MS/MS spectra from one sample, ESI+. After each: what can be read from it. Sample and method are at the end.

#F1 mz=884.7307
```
884.7303 1.00 C55H98NO7+ precursor
867.6996 0.14
849.6915 0.02
627.5296 0.01
625.5163 0.58 C41H69O4+
611.4613 0.02
601.5137 0.02
599.5007 0.02
597.4875 0.02
587.4682 0.01
577.5205 0.01
575.4997 0.28
573.4855 0.26 C37H65O4+
563.4686 0.07 C35H63O5+
549.4767 0.01
339.2889 0.03 C21H39O3+
88.1131 0.01
```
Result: Tentative composition C55H98NO7+. Retention 571 s.

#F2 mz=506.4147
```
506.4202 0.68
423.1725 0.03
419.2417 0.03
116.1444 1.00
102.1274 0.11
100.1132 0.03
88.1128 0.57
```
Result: By mass alone: 116.1444 C7H18N+, 102.1274 C6H16N+, 88.1128 C5H14N+. Retention 573 s.

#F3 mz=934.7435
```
934.7460 1.00 C59H100NO7+ precursor
917.7195 0.13 C59H97O7+ (NH3 lost)
649.5143 0.02
647.4988 0.03
635.4656 0.01
625.5154 0.05
623.5013 0.49 C41H67O4+
621.4913 0.04 C41H65O4+
615.5015 0.05
613.4813 0.02
599.5016 0.04 C39H67O4+
589.4763 0.01
339.2921 0.04
88.1133 0.01
```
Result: C59H100NO7+; most likely C59H96O7 as [M+NH4]+. No structure assigned. Retention 574 s.

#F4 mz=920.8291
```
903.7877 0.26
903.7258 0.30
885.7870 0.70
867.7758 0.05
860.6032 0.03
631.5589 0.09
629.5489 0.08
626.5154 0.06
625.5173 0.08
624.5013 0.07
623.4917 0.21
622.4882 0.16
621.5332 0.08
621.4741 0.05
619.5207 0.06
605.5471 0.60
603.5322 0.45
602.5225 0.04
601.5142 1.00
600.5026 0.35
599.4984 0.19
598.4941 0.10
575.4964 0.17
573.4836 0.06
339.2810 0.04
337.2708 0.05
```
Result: Composition C57H110NO7+; not identified further. A better scan would help confirm this. Retention 581 s.

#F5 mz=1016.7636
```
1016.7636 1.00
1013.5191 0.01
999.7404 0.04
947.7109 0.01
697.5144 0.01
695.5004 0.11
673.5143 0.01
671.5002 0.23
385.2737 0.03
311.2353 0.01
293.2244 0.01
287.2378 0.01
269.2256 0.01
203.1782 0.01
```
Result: Mass differences fit NH3 to 999.7404. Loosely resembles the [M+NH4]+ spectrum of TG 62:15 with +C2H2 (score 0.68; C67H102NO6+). Retention 583 s.

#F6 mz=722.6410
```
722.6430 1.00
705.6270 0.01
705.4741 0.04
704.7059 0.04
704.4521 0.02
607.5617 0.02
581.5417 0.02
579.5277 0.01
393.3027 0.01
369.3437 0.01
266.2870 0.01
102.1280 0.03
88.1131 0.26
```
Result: By mass alone: 102.1280 C6H16N+, 88.1131 C5H14N+. Retention 586 s.

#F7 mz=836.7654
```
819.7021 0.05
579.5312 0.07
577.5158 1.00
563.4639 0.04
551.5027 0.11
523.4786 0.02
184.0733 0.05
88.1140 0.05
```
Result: Composition C52H102NO6+; not identified further. A better scan would help confirm this. Retention 589 s.

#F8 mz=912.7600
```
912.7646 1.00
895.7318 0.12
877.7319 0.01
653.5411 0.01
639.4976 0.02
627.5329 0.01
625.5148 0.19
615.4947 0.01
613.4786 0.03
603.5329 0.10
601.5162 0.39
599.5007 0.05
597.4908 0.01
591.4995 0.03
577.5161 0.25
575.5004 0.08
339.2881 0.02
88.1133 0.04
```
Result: Tentative composition C57H102NO7+. Retention 589 s.

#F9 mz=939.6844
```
939.6819 1.00 C59H96KO6+ precursor
936.8136 0.01
922.7502 0.05
873.6796 0.01 C55H94KO5+ (C4H2O lost)
639.4893 0.01 C43H68KO+
628.5359 0.08 C43H73K+•
627.5341 0.04 C41H71O4+
626.5179 0.08 C43H71K+•
625.5176 0.04
624.5034 0.07 C43H69K+•
623.5007 0.03
618.5125 0.01 C41H71KO+•
617.5119 0.01 C39H69O5+
604.5350 0.07 C41H73K+•
603.5323 0.04 C39H71O4+
602.5168 0.01
601.5230 0.01 C39H69O4+
576.5063 0.01
575.5122 0.01
339.2899 0.01 C21H39O3+
89.1161 0.01
88.1135 0.12
```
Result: Tentative composition C59H96KO6+. Another ion of the same compound would help confirm this. Retention 592 s.

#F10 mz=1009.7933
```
1009.7944 1.00 C65H105N2O6+ precursor
1006.5885 0.01
1006.4788 0.01
965.7336 0.01 C62H97N2O6+ (C3H8 lost)
951.7271 0.19 C62H97NO6+•
950.6758 0.01
949.7195 0.28 C62H95NO6+•
927.7724 0.01
927.7311 0.02 C63H95N2O3+ (C2H10O3 lost)
927.6835 0.01
924.7133 0.16 C60H94NO6+ (C5H11N lost)
851.6819 0.01
670.5610 0.01
647.4962 0.01
623.5006 0.03
88.1130 0.02 C5H14N+
59.0629 0.02
```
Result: Tentative composition C65H105N2O6+. Another ion of the same compound would help confirm this. Retention 595 s.

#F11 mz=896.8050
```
893.9030 0.04
879.7393 0.88
861.7286 0.08
625.5092 0.02
623.4940 0.14
622.4898 0.11
621.4849 0.03
601.5151 0.22
599.5004 1.00 C39H67O4+
598.4910 0.07
597.4862 0.20 C39H65O4+
577.5093 0.34 C36H67NO4+•
576.5063 0.35
575.5005 0.19 C37H67O4+
574.4905 0.05
573.4870 0.02
551.4941 0.06
550.4912 0.05
549.4859 0.03
339.2865 0.02
337.2745 0.06 C21H37O3+
314.2782 0.03
313.2747 0.03
286.2255 0.02
285.2214 0.02
263.2374 0.06 C18H31O+
261.2214 0.03
245.2269 0.02
```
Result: Tentative composition C58H106NO5+. Another ion of the same compound would help confirm this. Retention 599 s.

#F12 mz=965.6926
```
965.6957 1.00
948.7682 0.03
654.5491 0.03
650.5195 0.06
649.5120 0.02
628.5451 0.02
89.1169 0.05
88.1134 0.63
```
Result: Tentative composition C61H98KO6+. Another ion of the same compound would help confirm this. Retention 600 s.

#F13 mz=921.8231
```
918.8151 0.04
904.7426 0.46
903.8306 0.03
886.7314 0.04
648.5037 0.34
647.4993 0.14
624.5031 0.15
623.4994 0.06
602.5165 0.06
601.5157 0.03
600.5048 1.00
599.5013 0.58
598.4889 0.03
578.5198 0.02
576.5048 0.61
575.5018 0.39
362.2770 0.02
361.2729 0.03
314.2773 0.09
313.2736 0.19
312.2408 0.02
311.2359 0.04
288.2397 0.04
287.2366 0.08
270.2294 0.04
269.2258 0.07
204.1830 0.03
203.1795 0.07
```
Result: Tentative composition C61H109O5+. Retention 608 s.

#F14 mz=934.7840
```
934.7853 0.51 C60H104NO6+ precursor
917.7592 0.02
916.8453 0.16
647.5026 0.02
630.6157 1.00 C42H80NO2+
613.5166 0.07 C40H69O4+
612.6057 0.09
589.5167 0.04 C38H69O4+
264.2680 0.12 C18H34N+
```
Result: Tentative composition C60H104NO6+. Retention 615 s.

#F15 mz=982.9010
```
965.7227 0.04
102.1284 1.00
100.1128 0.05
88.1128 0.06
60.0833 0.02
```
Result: By mass alone: 102.1284 C6H16N+, 100.1128 C6H14N+, 88.1128 C5H14N+. Retention 616 s.

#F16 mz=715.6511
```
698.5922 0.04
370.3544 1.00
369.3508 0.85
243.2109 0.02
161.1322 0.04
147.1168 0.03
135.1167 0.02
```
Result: Formula candidates: C42H87N2O6+ 0.21. Retention 630 s.

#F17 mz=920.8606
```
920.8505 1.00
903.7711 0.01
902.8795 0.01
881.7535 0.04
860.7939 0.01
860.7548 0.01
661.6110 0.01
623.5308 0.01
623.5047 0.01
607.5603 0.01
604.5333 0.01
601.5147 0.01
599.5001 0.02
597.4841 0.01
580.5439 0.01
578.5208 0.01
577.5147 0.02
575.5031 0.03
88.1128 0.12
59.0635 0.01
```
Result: Tentative composition C58H114NO6+. Retention 636 s.

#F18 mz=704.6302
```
704.6309 0.40 C48H82NO2+ precursor
687.6008 0.02
383.3665 1.00 C28H47+
369.3502 0.16 C27H45+
243.2054 0.02
161.1340 0.02
```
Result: Tentatively CCCCCC=CCC=CCC=CCCCCCCC(=O)OC1CCC2(C)C(=CCC3C2CCC2(C)C(C(C)C=CC(C)C(C)C)CCC32)C1 or a related isomer (C48H78O2, [M+NH4]+). Retention 643 s.
Possible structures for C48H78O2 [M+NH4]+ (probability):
CCCCCC=CCC=CCC=CCCCCCCC(=O)OC1CCC2(C)C(=CCC3C2CCC2(C)C(C(C)C=CC(C)C(C)C)CCC32)C1: 0.65
other: 0.35

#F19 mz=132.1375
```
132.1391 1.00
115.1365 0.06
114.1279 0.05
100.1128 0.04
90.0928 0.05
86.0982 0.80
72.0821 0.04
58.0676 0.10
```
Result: Tentative composition C7H18NO+. This spectrum alone may not be enough to confirm it. Retention 650 s.

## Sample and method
Sample origin: Rattus norvegicus
Strain: high capacity runner (HCR)
Sex: Male
Treatment: untrained control
Method: RP LC-QTOF
Time: 4 week of age
Material: plasma
Study: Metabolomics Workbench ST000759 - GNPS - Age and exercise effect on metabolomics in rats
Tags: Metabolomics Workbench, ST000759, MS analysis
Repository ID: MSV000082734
